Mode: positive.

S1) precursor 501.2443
(60.0561,227) / (70.0655,999) "C4H8N+" / (86.0967,141) "C5H12N+" / (112.0871,412) "C5H10N3+"
(115.0869,130) "C5H11N2O+" / (136.0759,234) "C8H10NO+" / (140.0823,203) "C6H10N3O+" / (157.1084,274) "C6H13N4O+"
(233.1292,196) "C13H17N2O2+" / (260.1401,113) "C14H18N3O2+" / (275.1507,710) / (292.1776,168) "C14H22N5O2+"
(321.1549,393) / (338.1827,603) "C15H24N5O4+ (loss of C9H9NO2)"
Which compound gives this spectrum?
Tentatively Arg-Tyr-Tyr, NC(N)=NCCCC(N)C(=O)NC(Cc1ccc(O)cc1)C(=O)NC(Cc1ccc(O)cc1)C(=O)O or a related isomer (C24H32N6O6, [M+H]+). Estimated probability 0.53. tR 0.8 min.
Structure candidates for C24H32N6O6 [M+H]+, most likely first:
  53% Arg-Tyr-Tyr, NC(N)=NCCCC(N)C(=O)NC(Cc1ccc(O)cc1)C(=O)NC(Cc1ccc(O)cc1)C(=O)O
  47% not listed

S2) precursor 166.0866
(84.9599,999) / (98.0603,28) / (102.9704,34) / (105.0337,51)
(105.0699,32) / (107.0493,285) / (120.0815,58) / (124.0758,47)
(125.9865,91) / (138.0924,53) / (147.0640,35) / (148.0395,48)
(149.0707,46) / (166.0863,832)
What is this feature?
Ion formula C9H12NO2+; adduct and structure open. May be an in-source fragment. tR 0.8 min.

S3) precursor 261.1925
(70.0655,75) "C4H8N+ (loss of C7H17N3O3)" / (75.0556,137) "C2H7N2O+ (loss of C9H18N2O2)" / (86.0966,999) "C5H12N+ (loss of C6H13N3O3)" / (91.8914,64)
(101.0710,95) "C4H9N2O+ (loss of C7H16N2O2)" / (120.0812,99) "C8H10N+ (loss of C3H15N3O3)" / (129.0663,80) "C5H9N2O2+ (loss of C6H16N2O)" / (132.1023,157) "C6H14NO2+ (loss of C5H11N3O)"
(143.1182,136) "C7H15N2O+ (loss of C4H10N2O2)" / (169.0861,145) / (171.1127,192) "C8H15N2O2+ (loss of C3H10N2O)" / (189.1234,118) "C8H17N2O3+ (loss of C3H8N2)"
(198.1253,73) / (199.1083,110)
Best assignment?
Tentative composition C11H25N4O3+. Estimated probability 0.75. tR 0.9 min.

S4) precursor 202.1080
(70.0657,31) / (81.0701,82) "C6H9+ (loss of C3H7NO4)" / (95.0859,33) / (99.0807,29)
(109.0651,999) "C7H9O+ (loss of C2H7NO3)" / (110.0684,40) / (111.0443,83) "C6H7O2+ (loss of C3H9NO2)" / (123.0809,244) "C8H11O+ (loss of CH5NO3)"
(127.0755,78) "C7H11O2+ (loss of C2H5NO2)" / (141.0916,157) "C8H13O2+ (loss of CH3NO2)" / (151.0755,65) / (169.0863,696)
(170.0894,53) / (187.0976,45)
What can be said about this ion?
Tentative composition C9H16NO4+. Estimated probability 0.79. tR 1.1 min.

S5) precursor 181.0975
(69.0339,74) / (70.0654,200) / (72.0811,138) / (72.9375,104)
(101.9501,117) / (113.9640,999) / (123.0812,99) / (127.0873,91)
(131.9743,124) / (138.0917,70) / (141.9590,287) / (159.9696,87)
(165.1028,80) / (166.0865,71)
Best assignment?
Ion formula C9H13N2O2+; adduct and structure open. This scan alone may not settle the call. Some main peaks are unassigned, so the spectrum may be mixed. tR 1.1 min.

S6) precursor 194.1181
(58.0656,57) "C3H8N+ (loss of C8H8O2)" / (70.0656,44) "C4H8N+ (loss of C7H8O2)" / (72.0812,999) "C4H10N+ (loss of C7H6O2)" / (73.0843,35)
(105.0336,98) "C7H5O+ (loss of C4H11NO)" / (120.0812,106) "C8H10N+ (loss of C3H6O2)" / (126.1156,37) / (135.0445,126) "C8H7O2+ (loss of C3H9N)"
(149.0602,707) "C9H9O2+ (loss of C2H7N)" / (149.0713,89) / (150.0635,47) / (177.0668,35)
(177.1028,37) / (194.1172,489) "precursor"
Which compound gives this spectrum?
C11H16NO2+; most likely C11H15NO2 as [M+H]+. No structure assigned. Class: Benzene and substituted derivatives. Estimated probability 0.87. tR 1.6 min.
Structure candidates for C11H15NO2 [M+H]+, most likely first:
  40% 2-(Dimethylamino)ethyl benzoate, CN(C)CCOC(=O)c1ccccc1
  60% not listed

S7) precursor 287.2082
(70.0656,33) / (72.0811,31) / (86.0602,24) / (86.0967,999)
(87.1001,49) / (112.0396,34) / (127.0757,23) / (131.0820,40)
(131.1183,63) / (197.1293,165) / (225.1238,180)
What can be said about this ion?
Formula candidates: C13H27N4O3+ (score 0.74, explains 72%). The first would be C13H26N4O3 as [M+H]+. Assuming C13H27N4O3+: fragments: 197.1293 C10H17N2O2+, 131.1183 C6H15N2O+, 131.0820 C5H11N2O2+, 86.0967 C5H12N+. tR 1.9 min.

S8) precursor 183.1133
(72.0811,743) "C4H10N+ (loss of C5H5NO2)" / (72.9374,101) / (84.0446,693) "C4H6NO+ (loss of C5H9NO)" / (95.0858,125) "C7H11+ (loss of C2H4N2O2)"
(101.9499,106) / (113.9640,999) / (123.0807,280) "C8H11O+ (loss of CH4N2O)" / (131.9747,125)
(137.0966,87) / (138.0915,115) "C8H12NO+ (loss of CH3NO)" / (141.9589,270) / (155.1181,82) "C8H15N2O+ (loss of CO)"
(159.9697,100) / (183.1142,114) "precursor"
What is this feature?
Ion formula C9H15N2O2+; adduct and structure open. This scan alone may not settle the call. Estimated probability 0.95. tR 2.0 min.

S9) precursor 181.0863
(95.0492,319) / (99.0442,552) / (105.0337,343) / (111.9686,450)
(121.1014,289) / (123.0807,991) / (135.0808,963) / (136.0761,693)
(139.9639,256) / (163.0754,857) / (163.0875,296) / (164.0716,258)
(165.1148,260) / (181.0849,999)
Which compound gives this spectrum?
Mass differences fit H2O to 163.0754, CH2O2 to 135.0808. By mass alone: 136.0761 C8H10NO+, 135.0808 C9H11O+, 123.0807 C8H11O+, 121.1014 C9H13+, 99.0442 C5H7O2+, 95.0492 C6H7O+. Often a marker: 136.0761 (tyrosine immonium); isomers are possible. tR 2.1 min.

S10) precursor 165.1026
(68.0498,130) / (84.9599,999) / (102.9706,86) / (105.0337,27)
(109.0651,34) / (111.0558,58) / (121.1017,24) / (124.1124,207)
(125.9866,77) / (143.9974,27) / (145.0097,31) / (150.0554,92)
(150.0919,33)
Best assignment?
Tentative composition C9H13N2O+. This scan alone may not settle the call. Some main peaks are unassigned, so the spectrum may be mixed. tR 2.2 min.

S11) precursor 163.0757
(84.9601,35) / (89.0600,25) / (91.8899,40) / (94.0653,103)
(96.0443,29) / (105.0337,999) "C7H5O+ (loss of C3H6O)" / (116.0707,50) / (120.0812,80)
(122.0603,25) / (135.0918,56) / (136.0761,116) / (145.1012,33)
(145.9458,25) / (163.0751,282) "precursor"
What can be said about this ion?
C10H11O2+; most likely C10H10O2 as [M+H]+. No structure assigned. Estimated probability 0.75. tR 2.3 min.
Structure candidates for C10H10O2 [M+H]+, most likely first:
  17% 1-(7-methoxycyclohepta-1,3,4,6-tetraen-1-yl)ethanone, COC1=CC=C=CC=C1C(C)=O
  13% Benzoylacetone, CC(=O)CC(=O)c1ccccc1
  7% Allyl benzoate, C=CCOC(=O)c1ccccc1
  63% not listed

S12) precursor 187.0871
(81.0702,54) / (83.0856,17) / (91.0543,60) "C7H7+ (loss of C4H4N2O)" / (107.0857,22)
(109.0650,212) "C7H9O+ (loss of C4H2N2)" / (111.0441,30) / (111.0806,68) / (118.0653,137) "C8H8N+ (loss of C3H3NO)"
(123.0809,58) / (125.0964,69) / (127.0757,30) / (153.0912,39)
(169.0858,30) / (187.0870,999) "precursor"
Annotation?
Tentative composition C11H11N2O+. Another ion of the same compound would help confirm this. Estimated probability 0.81. tR 2.6 min.

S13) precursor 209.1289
(70.0656,164) "C4H8N+ (loss of C7H9NO2)" / (97.0649,280) "C6H9O+ (loss of C5H8N2O)" / (105.0337,433) "C7H5O+ (loss of C4H12N2O)" / (107.0857,144) "C8H11+ (loss of C3H6N2O2)"
(119.0858,269) "C9H11+ (loss of C2H6N2O2)" / (123.0810,215) "C8H11O+ (loss of C3H6N2O)" / (147.1171,421) / (149.0601,874) "C9H9O2+ (loss of C2H8N2)"
(151.1121,999) "C10H15O+ (loss of CH2N2O)" / (166.1228,159) "C10H16NO+ (loss of HNCO)" / (167.0818,150) "C8H11N2O2+ (loss of C3H6)" / (168.0855,506)
(169.0866,141) / (193.1224,141)
What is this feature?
Ion formula C11H17N2O2+; adduct and structure open. This scan alone may not settle the call. Estimated probability 0.96. tR 2.7 min.

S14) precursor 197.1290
(81.0704,32) / (84.0446,839) "C4H6NO+ (loss of C6H11NO)" / (86.0967,999) "C5H12N+ (loss of C5H5NO2)" / (95.0857,53) "C7H11+ (loss of C3H6N2O2)"
(109.1016,53) "C8H13+ (loss of C2H4N2O2)" / (119.0860,30) / (123.0809,100) "C8H11O+ (loss of C2H6N2O)" / (137.0967,106) "C9H13O+ (loss of CH4N2O)"
(139.0757,72) "C8H11O2+ (loss of C2H6N2)" / (151.1116,38) / (152.1071,46) "C9H14NO+ (loss of CH3NO)" / (161.0966,30)
(179.1069,42) / (197.1284,42) "precursor"
Best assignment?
Ion formula C10H17N2O2+; adduct and structure open. This scan alone may not settle the call. Estimated probability 0.90. tR 2.8 min.

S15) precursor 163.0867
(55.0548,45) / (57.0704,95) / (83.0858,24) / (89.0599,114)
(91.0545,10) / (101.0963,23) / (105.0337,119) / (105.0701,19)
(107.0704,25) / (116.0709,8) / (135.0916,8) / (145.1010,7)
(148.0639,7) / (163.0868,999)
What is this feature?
C9H11N2O+; most likely C9H10N2O as [M+H]+. No structure assigned. tR 2.9 min.

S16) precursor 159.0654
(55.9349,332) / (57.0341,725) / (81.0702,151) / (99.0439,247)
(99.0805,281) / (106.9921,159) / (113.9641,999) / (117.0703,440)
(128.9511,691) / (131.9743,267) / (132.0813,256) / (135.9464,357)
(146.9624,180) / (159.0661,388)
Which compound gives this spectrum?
Tentative composition C7H11O4+. May be an in-source fragment. Some main peaks are unassigned, so the spectrum may be mixed. tR 2.9 min.

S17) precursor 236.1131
(57.0341,143) "C3H5O+ (loss of C6H13NO5)" / (97.0648,68) "C6H9O+ (loss of C3H9NO5)" / (110.9425,40) / (111.0442,41) "C6H7O2+ (loss of C3H11NO4)"
(117.0549,40) / (122.0603,100) / (123.0801,50) "C8H11O+ (loss of CH7NO5)" / (126.1146,43)
(137.0966,53) / (155.1076,48) / (159.0655,999) "C7H11O4+ (loss of C2H7NO2)" / (177.0901,54)
(179.1056,65) / (218.1163,59)
What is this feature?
Tentatively triacetin, CC(=O)OCC(COC(C)=O)OC(C)=O or a related isomer (C9H14O6, [M+NH4]+). Estimated probability 0.67. tR 2.9 min.
Structure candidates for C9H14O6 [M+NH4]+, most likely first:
  44% triacetin, CC(=O)OCC(COC(C)=O)OC(C)=O
  56% not listed

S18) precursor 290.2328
(97.0648,189) "C6H9O+ (loss of C9H23NO3)" / (101.0600,340) "C5H9O2+ (loss of C10H23NO2)" / (109.0650,197) "C7H9O+ (loss of C8H23NO3)" / (109.1012,130) "C8H13+ (loss of C7H19NO4)"
(111.0443,177) "C6H7O2+ (loss of C9H25NO2)" / (123.0810,265) "C8H11O+ (loss of C7H21NO3)" / (127.0757,308) "C7H11O2+ (loss of C8H21NO2)" / (139.1120,155) "C9H15O+ (loss of C6H17NO3)"
(167.1070,143) / (169.0862,999) / (209.1540,307) "C13H21O2+ (loss of C2H11NO2)" / (227.1288,186)
(227.1648,154) "C13H23O3+ (loss of C2H9NO)" / (237.1123,137)
What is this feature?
Tentative composition C15H32NO4+. Estimated probability 0.64. tR 2.9 min.

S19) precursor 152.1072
(58.0657,86) "C3H8N+ (loss of C6H6O)" / (59.0735,94) / (96.0443,97) "C5H6NO+ (loss of C4H8)" / (100.0245,74)
(109.1014,54) "C8H13+ (loss of HNCO)" / (110.0089,50) / (110.0601,50) "C6H8NO+ (loss of C3H6)" / (111.0807,75) "C7H11O+ (loss of C2H3N)"
(124.0760,129) "C7H10NO+ (loss of C2H4)" / (124.1129,46) "C8H14N+ (loss of CO)" / (128.0198,214) / (129.0211,86)
(130.0171,78) / (152.1073,999) "precursor"
What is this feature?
Ion formula C9H14NO+; adduct and structure open. Estimated probability 0.99. tR 3.0 min.

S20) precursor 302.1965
(74.0967,182) / (97.0649,340) "C6H9O+" / (99.0442,239) "C5H7O2+" / (101.0596,295) "C5H9O2+"
(109.0651,173) "C7H9O+ (loss of C8H19NO4)" / (113.0600,172) "C6H9O2+ (loss of C9H19NO3)" / (121.1015,214) "C9H13+ (loss of C6H15NO5)" / (123.0806,254) "C8H11O+ (loss of C7H17NO4)"
(141.0915,167) "C8H13O2+ (loss of C7H15NO3)" / (165.0914,161) "C10H13O2+ (loss of C5H15NO3)" / (169.0861,184) "C9H13O3+ (loss of C6H15NO2)" / (209.1177,999) "C12H17O3+ (loss of C3H11NO2)"
(249.1486,483) "C15H21O3+ (loss of 2 H2O + NH3)" / (267.1593,453) "C15H23O4+ (loss of H2O + NH3)"
Best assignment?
C15H28NO5+; most likely C15H24O5 as [M+NH4]+. No structure assigned. This scan alone may not settle the call. Estimated probability 0.91. tR 3.0 min.

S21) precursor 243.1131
(70.0655,22) "C4H8N+ (loss of C10H7NO2)" / (71.0495,31) "C4H7O+ (loss of C10H8N2O)" / (73.0651,24) "C4H9O+ (loss of C10H6N2O)" / (95.0856,23) "C7H11+ (loss of C7H4N2O2)"
(97.0650,85) "C6H9O+ (loss of C8H6N2O)" / (99.0807,40) "C6H11O+ (loss of C8H4N2O)" / (109.0649,34) "C7H9O+ (loss of C7H6N2O)" / (121.1016,38)
(123.0807,71) "C8H11O+ (loss of C6H4N2O)" / (149.0966,22) "C10H13O+ (loss of C4H2N2O)" / (167.1071,56) / (169.0860,83)
(191.1069,22) / (243.1132,999) "precursor"
Identity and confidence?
C14H15N2O2+; most likely C14H14N2O2 as [M+H]+. No structure assigned. Estimated probability 0.76. tR 3.1 min.

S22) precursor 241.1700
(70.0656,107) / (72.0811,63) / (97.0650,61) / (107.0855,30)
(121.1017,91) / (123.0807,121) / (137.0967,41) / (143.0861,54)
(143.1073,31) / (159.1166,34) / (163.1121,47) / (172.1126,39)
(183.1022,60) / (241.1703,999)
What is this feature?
Tentative composition C16H21N2+. tR 3.1 min.

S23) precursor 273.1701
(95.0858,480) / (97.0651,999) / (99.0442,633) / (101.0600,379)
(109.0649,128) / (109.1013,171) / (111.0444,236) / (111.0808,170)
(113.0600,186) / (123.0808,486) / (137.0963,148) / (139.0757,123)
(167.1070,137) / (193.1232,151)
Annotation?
By mass alone: 137.0963 C9H13O+, 123.0808 C8H11O+, 113.0600 C6H9O2+, 111.0808 C7H11O+, 111.0444 C6H7O2+, 109.1013 C8H13+, 109.0649 C7H9O+, 101.0600 C5H9O2+, 99.0442 C5H7O2+, 97.0651 C6H9O+, 95.0858 C7H11+. tR 3.2 min.

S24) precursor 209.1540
(71.0495,192) "C4H7O+ (loss of C9H14O)" / (83.0493,243) "C5H7O+ (loss of C8H14O)" / (93.0701,399) "C7H9+ (loss of C6H12O2)" / (99.0442,766) "C5H7O2+ (loss of C8H14)"
(99.0807,655) "C6H11O+ (loss of C7H10O)" / (109.0651,719) "C7H9O+ (loss of C6H12O)" / (109.1014,598) "C8H13+ (loss of C5H8O2)" / (127.0756,222) "C7H11O2+ (loss of C6H10)"
(133.1015,402) "C10H13+ (loss of C3H8O2)" / (145.1016,690) "C11H13+ (loss of C2H8O2)" / (153.0914,585) "C9H13O2+ (loss of C4H8)" / (163.1120,692) "C11H15O+ (loss of C2H6O)"
(173.1330,193) "C13H17+ (loss of 2 H2O)" / (191.1071,999)
What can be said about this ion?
C13H21O2+; most likely C13H20O2 as [M+H]+. No structure assigned. Estimated probability 0.84. tR 3.3 min.

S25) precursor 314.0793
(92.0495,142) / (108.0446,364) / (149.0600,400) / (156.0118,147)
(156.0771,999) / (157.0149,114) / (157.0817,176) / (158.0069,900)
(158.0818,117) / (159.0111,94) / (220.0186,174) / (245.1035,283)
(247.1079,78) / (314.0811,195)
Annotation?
By mass alone: 158.0818 C7H12NO3+, 156.0771 C6H10N3O2+, 108.0446 C6H6NO+, 92.0495 C6H6N+. tR 3.4 min.

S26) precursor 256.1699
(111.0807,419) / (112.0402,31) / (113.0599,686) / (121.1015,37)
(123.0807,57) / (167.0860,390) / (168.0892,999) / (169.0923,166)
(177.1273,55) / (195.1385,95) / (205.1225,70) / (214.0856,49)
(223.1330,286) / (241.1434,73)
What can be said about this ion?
Tentative composition C17H22NO+. Some main peaks are unassigned, so the spectrum may be mixed. tR 3.5 min.

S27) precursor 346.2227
(55.0548,210) "C4H7+" / (85.0287,186) "C4H5O2+" / (95.0856,457) "C7H11+" / (97.0650,999) "C6H9O+"
(99.0442,498) "C5H7O2+" / (101.0599,400) "C5H9O2+" / (103.0391,320) "C4H7O3+" / (109.0649,266) "C7H9O+"
(111.0808,315) "C7H11O+" / (113.0600,437) "C6H9O2+" / (123.0806,426) "C8H11O+" / (125.0602,242) "C7H9O2+"
(131.0706,318) "C6H11O3+" / (169.0864,425) "C9H13O3+ (loss of C8H19NO3)"
Annotation?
Tentative composition C17H32NO6+. Estimated probability 0.89. tR 3.6 min.

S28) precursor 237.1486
(59.0497,104) "C3H7O+ (loss of C11H14O2)" / (101.0599,165) "C5H9O2+ (loss of C9H12O)" / (105.0338,212) "C7H5O+ (loss of C7H16O2)" / (121.1016,247) "C9H13+ (loss of C5H8O3)"
(123.0807,999) "C8H11O+ (loss of C6H10O2)" / (124.0842,49) / (139.1121,46) "C9H15O+ (loss of C5H6O2)" / (149.0602,103) "C9H9O2+ (loss of C5H12O)"
(163.0757,170) "C10H11O2+ (loss of C4H10O)" / (163.1120,122) "C11H15O+ (loss of C3H6O2)" / (179.1072,55) "C11H15O2+ (loss of C3H6O)" / (180.1105,116)
(181.1227,43) "C11H17O2+ (loss of C3H4O)" / (203.1440,47)
Best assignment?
C14H21O3+; most likely C14H20O3 as [M+H]+. No structure assigned. Estimated probability 0.85. tR 3.8 min.

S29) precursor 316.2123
(105.0336,146) "C7H5O+" / (109.0651,108) "C7H9O+" / (109.1012,156) "C8H13+" / (123.0806,148) "C8H11O+ (loss of C8H19NO4)"
(125.0968,124) "C8H13O+ (loss of C8H17NO4)" / (127.0758,129) "C7H11O2+ (loss of C9H19NO3)" / (128.1432,116) / (137.0967,137) "C9H13O+ (loss of C7H17NO4)"
(149.0601,999) "C9H9O2+ (loss of C7H21NO3)" / (150.0634,498) / (235.1696,158) "C15H23O2+ (loss of CH7NO3)" / (245.1546,285) "C16H21O2+ (loss of H9NO3)"
(263.1651,189) "C16H23O3+ (loss of 2 H2O + NH3)" / (281.1741,116) "C16H25O4+ (loss of H2O + NH3)"
What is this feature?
Tentative composition C16H30NO5+. Estimated probability 0.55. tR 3.8 min.

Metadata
Sample origin: Homo sapiens
Mass spectrometer: Q Exactive
Method: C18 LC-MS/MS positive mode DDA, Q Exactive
Treatment: hydrogen peroxide bleaching
Material: tooth crown (enamel and dentin)
Data set: phase 3 300 human teeth samples
Tags: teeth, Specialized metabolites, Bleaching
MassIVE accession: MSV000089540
